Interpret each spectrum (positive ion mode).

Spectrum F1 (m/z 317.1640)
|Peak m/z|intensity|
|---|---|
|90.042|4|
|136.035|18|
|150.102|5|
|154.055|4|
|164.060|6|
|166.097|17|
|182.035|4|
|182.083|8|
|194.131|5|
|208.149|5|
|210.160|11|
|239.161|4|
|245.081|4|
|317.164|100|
Small ions: 150.102 C8H12N3+. No formula scored well. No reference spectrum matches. Retention 3.7 min.

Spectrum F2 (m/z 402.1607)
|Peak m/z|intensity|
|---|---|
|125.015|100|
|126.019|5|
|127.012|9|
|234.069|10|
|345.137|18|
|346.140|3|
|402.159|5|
Best ion formula, uncertain: C21H25ClN3O3+. Retention 3.7 min.
Annotated peaks: m/z 125.015 C7H6Cl+; m/z 234.069 C13H13ClNO+; m/z 345.137 C19H22ClN2O2+ (loss of C2H3NO); m/z 402.159 precursor

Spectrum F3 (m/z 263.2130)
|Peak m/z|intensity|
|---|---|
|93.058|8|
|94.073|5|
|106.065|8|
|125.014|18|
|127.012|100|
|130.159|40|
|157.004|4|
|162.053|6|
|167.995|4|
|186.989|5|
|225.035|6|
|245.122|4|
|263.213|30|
Small ions: 130.159 C8H20N+, 106.065 C7H8N+. No formula scored well. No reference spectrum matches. Retention 4.0 min.

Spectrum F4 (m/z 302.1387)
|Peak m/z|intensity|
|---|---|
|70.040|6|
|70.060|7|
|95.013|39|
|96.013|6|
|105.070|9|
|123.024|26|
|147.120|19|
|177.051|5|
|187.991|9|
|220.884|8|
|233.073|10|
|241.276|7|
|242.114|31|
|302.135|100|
Small ions: 105.070 C8H9+, 95.013 C5H3O2+. No formula scored well. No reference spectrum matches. Retention 5.3 min.

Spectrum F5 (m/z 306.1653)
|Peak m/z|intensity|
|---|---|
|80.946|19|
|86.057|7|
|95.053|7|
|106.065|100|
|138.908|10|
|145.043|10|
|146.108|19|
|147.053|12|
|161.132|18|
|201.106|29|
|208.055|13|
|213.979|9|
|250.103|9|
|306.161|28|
Small ions: 106.065 C7H8N+. No formula scored well. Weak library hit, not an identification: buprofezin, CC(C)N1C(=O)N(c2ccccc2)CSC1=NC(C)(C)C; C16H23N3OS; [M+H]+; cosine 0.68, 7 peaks. Retention 5.9 min.

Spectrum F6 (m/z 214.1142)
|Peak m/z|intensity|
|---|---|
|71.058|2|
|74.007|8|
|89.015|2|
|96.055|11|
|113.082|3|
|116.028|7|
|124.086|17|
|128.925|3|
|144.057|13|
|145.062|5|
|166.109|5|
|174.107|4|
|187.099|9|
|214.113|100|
Best ion formula, uncertain: C8H16N5S+. This spectrum alone may not be enough to confirm it. Retention 6.7 min.

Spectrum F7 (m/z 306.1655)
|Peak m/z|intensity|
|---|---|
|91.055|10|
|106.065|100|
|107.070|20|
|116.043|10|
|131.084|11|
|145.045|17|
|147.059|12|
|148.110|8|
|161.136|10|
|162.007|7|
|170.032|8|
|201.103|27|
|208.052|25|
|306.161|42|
Small ions: 106.065 C7H8N+, 91.055 C7H7+. No formula scored well. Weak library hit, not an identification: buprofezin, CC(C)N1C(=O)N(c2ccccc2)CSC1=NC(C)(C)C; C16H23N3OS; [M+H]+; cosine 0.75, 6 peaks. Retention 7.7 min.

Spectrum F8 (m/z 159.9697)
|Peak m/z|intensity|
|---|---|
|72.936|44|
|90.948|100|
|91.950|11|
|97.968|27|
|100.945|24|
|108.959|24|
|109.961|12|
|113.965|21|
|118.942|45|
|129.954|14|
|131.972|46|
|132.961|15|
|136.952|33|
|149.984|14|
Reads as inorganic or metal-containing ion. Retention 8.0 min.

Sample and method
Acquired on: maXis
Run type: standard
Method: LC-MS/MS, qTOF maXis II HD
Material: pesticide standard mix 9
Project: Pesticide standards on the qTOF Maxis II HD in positive and negative ionisation mode. Collected for the EU project 3D-Plant2Cells
